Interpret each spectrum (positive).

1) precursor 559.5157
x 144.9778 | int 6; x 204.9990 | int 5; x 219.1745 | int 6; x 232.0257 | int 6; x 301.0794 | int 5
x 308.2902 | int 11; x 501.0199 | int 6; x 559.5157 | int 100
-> Composition C34H68N2NaO2+; not identified further. This ion alone may not settle the call. RT = 622 s

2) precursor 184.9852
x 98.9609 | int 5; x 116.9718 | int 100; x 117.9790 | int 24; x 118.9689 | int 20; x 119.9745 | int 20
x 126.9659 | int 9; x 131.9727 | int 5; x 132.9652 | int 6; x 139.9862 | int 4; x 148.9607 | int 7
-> Reads as inorganic or metal-containing ion. RT = 662 s

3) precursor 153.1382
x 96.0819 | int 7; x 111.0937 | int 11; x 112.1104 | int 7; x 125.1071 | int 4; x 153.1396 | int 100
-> Composition C9H17N2+; not identified further. RT = 691 s

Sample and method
Listed for the study as a whole: Alouatta sara, Amazona leucocephala, apteryx mantelli, Arapaima gigas
Mass spectrometer: maXis
Run details: method: Kinetex Polar C18, qTOF maXis, positive mode; extract: methanol, 6x diluted
Data set: FB-IIN-GNPS Bile acids animal extracts 88 pos
